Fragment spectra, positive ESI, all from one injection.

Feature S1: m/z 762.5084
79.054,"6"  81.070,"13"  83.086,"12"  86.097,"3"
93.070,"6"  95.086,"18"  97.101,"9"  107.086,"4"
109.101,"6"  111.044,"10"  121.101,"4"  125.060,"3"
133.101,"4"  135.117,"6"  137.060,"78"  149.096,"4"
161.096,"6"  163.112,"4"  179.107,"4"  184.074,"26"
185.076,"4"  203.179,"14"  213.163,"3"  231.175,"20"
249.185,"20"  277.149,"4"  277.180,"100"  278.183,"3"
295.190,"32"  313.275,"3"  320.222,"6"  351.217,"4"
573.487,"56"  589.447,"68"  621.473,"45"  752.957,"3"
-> Low-mass fragments fit 135.117 C10H15+, 111.044 C6H7O2+, 109.101 C8H13+, 97.101 C7H13+, 95.086 C7H11+, 93.070 C7H9+, 83.086 C6H11+, 81.070 C6H9+, 79.054 C6H7+. RT 5.1 min.

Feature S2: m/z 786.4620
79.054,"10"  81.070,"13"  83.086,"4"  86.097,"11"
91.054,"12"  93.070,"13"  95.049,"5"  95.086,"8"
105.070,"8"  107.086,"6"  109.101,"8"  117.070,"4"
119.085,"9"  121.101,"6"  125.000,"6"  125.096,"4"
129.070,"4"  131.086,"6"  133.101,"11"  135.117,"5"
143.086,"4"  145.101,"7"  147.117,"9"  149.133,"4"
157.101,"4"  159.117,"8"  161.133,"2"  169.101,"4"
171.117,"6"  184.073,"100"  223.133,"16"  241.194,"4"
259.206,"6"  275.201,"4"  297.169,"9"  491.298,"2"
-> Low-mass fragments fit 171.117 C13H15+, 159.117 C12H15+, 147.117 C11H15+, 145.101 C11H13+, 133.101 C10H13+, 131.086 C10H11+, 121.101 C9H13+, 119.085 C9H11+, 109.101 C8H13+, 107.086 C8H11+, 105.070 C8H9+, 95.086 C7H11+, 95.049 C6H7O+, 93.070 C7H9+, 91.054 C7H7+, 86.097 C5H12N+, 81.070 C6H9+, 79.054 C6H7+. RT 5.1 min.

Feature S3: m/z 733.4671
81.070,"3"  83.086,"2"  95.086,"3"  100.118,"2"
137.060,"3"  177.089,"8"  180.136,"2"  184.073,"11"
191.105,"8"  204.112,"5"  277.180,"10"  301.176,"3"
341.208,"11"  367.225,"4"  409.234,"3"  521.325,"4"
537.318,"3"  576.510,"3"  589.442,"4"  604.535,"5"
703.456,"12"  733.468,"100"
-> Mass differences fit CH2O to 703.456. Low-mass fragments fit 95.086 C7H11+, 83.086 C6H11+, 81.070 C6H9+. RT 5.2 min.

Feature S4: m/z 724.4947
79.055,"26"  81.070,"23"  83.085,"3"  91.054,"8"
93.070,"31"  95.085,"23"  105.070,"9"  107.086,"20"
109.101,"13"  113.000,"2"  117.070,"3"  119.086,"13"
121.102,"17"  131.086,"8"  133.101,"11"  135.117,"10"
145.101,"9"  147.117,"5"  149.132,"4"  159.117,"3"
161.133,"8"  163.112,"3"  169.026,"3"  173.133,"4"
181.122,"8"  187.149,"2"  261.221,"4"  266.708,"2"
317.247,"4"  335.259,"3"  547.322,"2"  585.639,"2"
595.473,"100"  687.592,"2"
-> [M+NH4]+ of C40H67O8P; probably CCC=CCC=CCC=CCCCCCCCC(=O)OCC(COP(=O)(O)OC)OC(=O)CCCCCCCC=CCC=CCC=CCC or a near isomer. (p = 0.81). RT 5.2 min.
Possible structures for C40H67O8P [M+NH4]+ (probability): CCC=CCC=CCC=CCCCCCCCC(=O)OCC(COP(=O)(O)OC)OC(=O)CCCCCCCC=CCC=CCC=CCC: 0.81; not listed: 0.19
Peaks: 261.221 C18H29O+; 181.122 C11H17O2+; 161.133 C12H17+; 147.117 C11H15+; 145.101 C11H13+; 135.117 C10H15+; 133.101 C10H13+; 131.086 C10H11+; 121.102 C9H13+; 119.086 C9H11+; 109.101 C8H13+; 107.086 C8H11+; 105.070 C8H9+; 95.085 C7H11+; 93.070 C7H9+; 91.054 C7H7+; 81.070 C6H9+; 79.055 C6H7+

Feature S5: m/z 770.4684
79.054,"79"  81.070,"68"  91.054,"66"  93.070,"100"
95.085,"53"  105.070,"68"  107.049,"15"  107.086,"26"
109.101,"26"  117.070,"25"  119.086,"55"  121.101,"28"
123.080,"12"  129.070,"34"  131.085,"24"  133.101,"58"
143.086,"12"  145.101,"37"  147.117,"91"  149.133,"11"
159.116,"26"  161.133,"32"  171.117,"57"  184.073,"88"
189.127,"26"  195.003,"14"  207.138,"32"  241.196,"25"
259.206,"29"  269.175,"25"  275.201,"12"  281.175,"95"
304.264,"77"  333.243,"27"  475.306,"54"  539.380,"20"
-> Low-mass fragments fit 171.117 C13H15+, 161.133 C12H17+, 159.116 C12H15+, 149.133 C11H17+, 147.117 C11H15+, 145.101 C11H13+, 143.086 C11H11+, 133.101 C10H13+, 131.085 C10H11+, 129.070 C10H9+, 123.080 C8H11O+, 121.101 C9H13+, 119.086 C9H11+, 117.070 C9H9+, 109.101 C8H13+, 107.086 C8H11+, 107.049 C7H7O+, 105.070 C8H9+, 95.085 C7H11+, 93.070 C7H9+, 91.054 C7H7+, 81.070 C6H9+, 79.054 C6H7+. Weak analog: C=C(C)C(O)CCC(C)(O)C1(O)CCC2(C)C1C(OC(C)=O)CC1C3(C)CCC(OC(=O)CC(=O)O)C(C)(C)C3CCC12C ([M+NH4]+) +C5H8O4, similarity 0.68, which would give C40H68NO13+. RT 5.2 min.

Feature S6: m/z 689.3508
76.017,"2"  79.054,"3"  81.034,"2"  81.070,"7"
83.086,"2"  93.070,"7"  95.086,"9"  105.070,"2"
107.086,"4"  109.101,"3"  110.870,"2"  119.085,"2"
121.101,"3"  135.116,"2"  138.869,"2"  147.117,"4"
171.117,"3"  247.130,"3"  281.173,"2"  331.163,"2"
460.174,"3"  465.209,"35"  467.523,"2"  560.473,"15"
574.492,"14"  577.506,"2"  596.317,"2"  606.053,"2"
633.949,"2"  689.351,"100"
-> Low-mass fragments fit 171.117 C13H15+, 147.117 C11H15+, 135.116 C10H15+, 121.101 C9H13+, 119.085 C9H11+, 109.101 C8H13+, 107.086 C8H11+, 105.070 C8H9+, 95.086 C7H11+, 93.070 C7H9+, 81.070 C6H9+, 81.034 C5H5O+, 79.054 C6H7+. RT 5.2 min.

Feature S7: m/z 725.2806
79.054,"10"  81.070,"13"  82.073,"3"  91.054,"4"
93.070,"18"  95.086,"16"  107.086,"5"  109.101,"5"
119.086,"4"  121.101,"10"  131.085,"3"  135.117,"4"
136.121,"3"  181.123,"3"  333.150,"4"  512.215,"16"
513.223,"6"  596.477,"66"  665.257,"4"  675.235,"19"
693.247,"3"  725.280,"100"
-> Low-mass fragments fit 135.117 C10H15+, 121.101 C9H13+, 119.086 C9H11+, 109.101 C8H13+, 107.086 C8H11+, 95.086 C7H11+, 93.070 C7H9+, 91.054 C7H7+, 81.070 C6H9+, 79.054 C6H7+. RT 5.3 min.

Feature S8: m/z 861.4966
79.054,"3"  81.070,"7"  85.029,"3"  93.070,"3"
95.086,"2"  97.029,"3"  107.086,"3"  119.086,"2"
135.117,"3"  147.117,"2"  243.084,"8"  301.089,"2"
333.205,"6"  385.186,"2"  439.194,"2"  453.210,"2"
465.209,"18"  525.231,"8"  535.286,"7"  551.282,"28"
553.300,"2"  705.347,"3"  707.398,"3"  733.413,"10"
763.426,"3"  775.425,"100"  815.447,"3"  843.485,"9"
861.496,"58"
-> Tentative composition C45H74NaO14+. (p = 0.53). RT 5.3 min.
Peaks: 861.496 C45H74NaO14+ precursor; 843.485 C45H72NaO13+ (loss of H2O); 551.282 C27H44NaO10+; 465.209 C22H34NaO9+; 333.205 C18H30NaO4+; 243.084 C9H16NaO6+; 81.070 C6H9+

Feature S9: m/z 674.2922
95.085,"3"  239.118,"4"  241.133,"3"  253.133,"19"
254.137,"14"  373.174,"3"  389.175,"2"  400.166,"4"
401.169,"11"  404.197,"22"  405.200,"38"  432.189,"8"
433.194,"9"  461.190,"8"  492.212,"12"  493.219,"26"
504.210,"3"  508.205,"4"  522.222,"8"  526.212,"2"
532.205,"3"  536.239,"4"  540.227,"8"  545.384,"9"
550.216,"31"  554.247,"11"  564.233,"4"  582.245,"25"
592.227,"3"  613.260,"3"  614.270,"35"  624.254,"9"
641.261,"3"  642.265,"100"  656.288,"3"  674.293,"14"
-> Tentative composition C36H41N4O9+. The selected precursor is its M+1 isotope peak. (p = 0.61). RT 5.3 min.

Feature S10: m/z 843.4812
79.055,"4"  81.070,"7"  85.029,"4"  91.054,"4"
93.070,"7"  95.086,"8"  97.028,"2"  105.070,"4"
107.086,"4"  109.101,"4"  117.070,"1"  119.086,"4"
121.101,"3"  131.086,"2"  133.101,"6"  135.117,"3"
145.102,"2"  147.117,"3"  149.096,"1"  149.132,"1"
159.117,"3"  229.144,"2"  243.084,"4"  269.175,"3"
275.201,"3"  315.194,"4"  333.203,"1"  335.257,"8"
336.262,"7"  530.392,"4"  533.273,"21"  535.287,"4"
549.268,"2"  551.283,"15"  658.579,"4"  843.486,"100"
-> Low-mass fragments fit 159.117 C12H15+, 149.132 C11H17+, 149.096 C10H13O+, 147.117 C11H15+, 145.102 C11H13+, 135.117 C10H15+, 133.101 C10H13+, 131.086 C10H11+, 121.101 C9H13+, 119.086 C9H11+, 117.070 C9H9+, 109.101 C8H13+, 107.086 C8H11+, 105.070 C8H9+, 97.028 C5H5O2+, 95.086 C7H11+, 93.070 C7H9+, 91.054 C7H7+, 85.029 C4H5O2+, 81.070 C6H9+, 79.055 C6H7+. RT 5.3 min.

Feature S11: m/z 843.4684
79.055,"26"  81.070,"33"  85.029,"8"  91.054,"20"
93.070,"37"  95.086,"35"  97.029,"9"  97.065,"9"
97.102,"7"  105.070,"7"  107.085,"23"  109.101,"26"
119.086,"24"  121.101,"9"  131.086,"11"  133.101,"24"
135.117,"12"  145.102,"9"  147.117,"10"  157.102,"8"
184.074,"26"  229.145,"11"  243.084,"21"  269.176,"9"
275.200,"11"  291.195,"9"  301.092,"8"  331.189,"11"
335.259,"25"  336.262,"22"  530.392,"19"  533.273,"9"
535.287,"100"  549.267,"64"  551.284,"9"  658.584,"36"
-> Low-mass fragments fit 147.117 C11H15+, 135.117 C10H15+, 133.101 C10H13+, 131.086 C10H11+, 121.101 C9H13+, 119.086 C9H11+, 109.101 C8H13+, 107.085 C8H11+, 105.070 C8H9+, 97.102 C7H13+, 97.065 C6H9O+, 97.029 C5H5O2+, 95.086 C7H11+, 93.070 C7H9+, 91.054 C7H7+, 85.029 C4H5O2+, 81.070 C6H9+, 79.055 C6H7+. RT 5.4 min.

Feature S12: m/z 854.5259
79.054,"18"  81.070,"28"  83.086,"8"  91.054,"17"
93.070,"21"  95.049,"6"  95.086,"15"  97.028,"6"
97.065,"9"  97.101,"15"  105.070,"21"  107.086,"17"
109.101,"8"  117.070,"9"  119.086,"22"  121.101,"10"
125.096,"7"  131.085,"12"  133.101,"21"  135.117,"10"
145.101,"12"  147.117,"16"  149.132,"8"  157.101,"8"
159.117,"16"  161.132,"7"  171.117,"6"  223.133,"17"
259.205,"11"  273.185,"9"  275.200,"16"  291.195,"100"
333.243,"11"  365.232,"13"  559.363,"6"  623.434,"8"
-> Low-mass fragments fit 171.117 C13H15+, 161.132 C12H17+, 159.117 C12H15+, 157.101 C12H13+, 149.132 C11H17+, 147.117 C11H15+, 145.101 C11H13+, 135.117 C10H15+, 133.101 C10H13+, 131.085 C10H11+, 125.096 C8H13O+, 121.101 C9H13+, 119.086 C9H11+, 117.070 C9H9+, 109.101 C8H13+, 107.086 C8H11+, 105.070 C8H9+, 97.101 C7H13+, 97.065 C6H9O+, 97.028 C5H5O2+, 95.086 C7H11+, 95.049 C6H7O+, 93.070 C7H9+, 91.054 C7H7+, 83.086 C6H11+, 81.070 C6H9+, 79.054 C6H7+. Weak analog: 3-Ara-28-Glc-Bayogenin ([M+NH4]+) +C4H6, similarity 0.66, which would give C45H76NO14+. RT 5.4 min.

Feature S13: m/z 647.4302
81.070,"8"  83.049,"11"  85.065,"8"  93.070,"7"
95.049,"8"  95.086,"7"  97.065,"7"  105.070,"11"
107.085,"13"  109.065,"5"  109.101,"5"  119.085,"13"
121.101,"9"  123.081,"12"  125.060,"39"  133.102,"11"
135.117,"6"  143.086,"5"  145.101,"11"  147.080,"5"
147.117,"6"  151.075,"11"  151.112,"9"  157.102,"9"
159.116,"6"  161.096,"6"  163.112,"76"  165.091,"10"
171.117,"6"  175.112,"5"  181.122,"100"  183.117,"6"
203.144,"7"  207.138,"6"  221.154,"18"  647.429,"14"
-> Formula candidates: C41H59O6+ (100% of fragment height). If right, neutral C41H58O6, [M+H]+. If C41H59O6+: main product ions: 221.154 C14H21O2+, 207.138 C13H19O2+, 203.144 C14H19O+, 183.117 C14H15+, 181.122 C11H17O2+, 175.112 C12H15O+, 171.117 C13H15+, 165.091 C10H13O2+, 163.112 C11H15O+, 161.096 C11H13O+, 159.116 C12H15+, 157.102 C12H13+, 151.112 C10H15O+, 151.075 C9H11O2+, 147.117 C11H15+, 147.080 C10H11O+, 145.101 C11H13+, 143.086 C11H11+, 135.117 C10H15+, 133.102 C10H13+, 125.060 C7H9O2+, 123.081 C8H11O+, 121.101 C9H13+, 119.085 C9H11+, 109.101 C8H13+, 109.065 C7H9O+, 107.085 C8H11+, 105.070 C8H9+, 97.065 C6H9O+, 95.086 C7H11+, 95.049 C6H7O+, 93.070 C7H9+, 85.065 C5H9O+, 83.049 C5H7O+, 81.070 C6H9+. RT 5.4 min.

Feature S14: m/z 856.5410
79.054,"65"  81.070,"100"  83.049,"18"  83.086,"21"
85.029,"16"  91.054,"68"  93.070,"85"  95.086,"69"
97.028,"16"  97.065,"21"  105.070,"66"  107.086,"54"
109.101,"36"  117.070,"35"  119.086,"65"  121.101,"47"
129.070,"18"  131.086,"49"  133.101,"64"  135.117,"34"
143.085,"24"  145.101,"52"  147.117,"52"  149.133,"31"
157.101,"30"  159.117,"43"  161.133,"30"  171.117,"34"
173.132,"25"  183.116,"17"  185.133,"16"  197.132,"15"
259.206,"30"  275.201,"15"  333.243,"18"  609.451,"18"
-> Low-mass fragments fit 173.132 C13H17+, 171.117 C13H15+, 161.133 C12H17+, 159.117 C12H15+, 157.101 C12H13+, 149.133 C11H17+, 147.117 C11H15+, 145.101 C11H13+, 143.085 C11H11+, 135.117 C10H15+, 133.101 C10H13+, 131.086 C10H11+, 129.070 C10H9+, 121.101 C9H13+, 119.086 C9H11+, 117.070 C9H9+, 109.101 C8H13+, 107.086 C8H11+, 105.070 C8H9+, 97.065 C6H9O+, 97.028 C5H5O2+, 95.086 C7H11+, 93.070 C7H9+, 91.054 C7H7+, 85.029 C4H5O2+, 83.086 C6H11+, 83.049 C5H7O+, 81.070 C6H9+, 79.054 C6H7+. RT 5.4 min.

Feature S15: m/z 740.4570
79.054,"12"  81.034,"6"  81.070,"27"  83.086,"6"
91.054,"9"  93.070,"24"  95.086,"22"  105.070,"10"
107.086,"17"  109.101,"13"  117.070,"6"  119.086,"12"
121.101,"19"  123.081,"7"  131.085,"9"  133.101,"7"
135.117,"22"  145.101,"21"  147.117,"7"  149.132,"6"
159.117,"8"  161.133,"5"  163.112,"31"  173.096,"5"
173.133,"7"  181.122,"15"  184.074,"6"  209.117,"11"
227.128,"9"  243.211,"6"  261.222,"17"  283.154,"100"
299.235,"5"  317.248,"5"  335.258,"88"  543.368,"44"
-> Tentative composition C39H66NO12+. (p = 0.64). RT 5.4 min.
Peaks: 543.368 C33H51O6+; 335.258 C21H35O3+; 317.248 C21H33O2+; 283.154 C15H23O5+; 261.222 C18H29O+; 243.211 C18H27+; 227.128 C12H19O4+; 209.117 C12H17O3+; 181.122 C11H17O2+; 173.133 C13H17+; 173.096 C12H13O+; 163.112 C11H15O+; 161.133 C12H17+; 159.117 C12H15+; 149.132 C11H17+; 147.117 C11H15+; 145.101 C11H13+; 135.117 C10H15+; 133.101 C10H13+; 131.085 C10H11+; 123.081 C8H11O+; 121.101 C9H13+; 119.086 C9H11+; 117.070 C9H9+; 109.101 C8H13+; 107.086 C8H11+; 105.070 C8H9+; 95.086 C7H11+; 93.070 C7H9+; 91.054 C7H7+; 83.086 C6H11+; 81.070 C6H9+; 81.034 C5H5O+; 79.054 C6H7+

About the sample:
Source: Cucumis melo
Acquired on: Q Exactive
Material: leaf 5
Treatment: uninoculated control
Title: bacterized plants
Keywords: Bacterized plants
Accession: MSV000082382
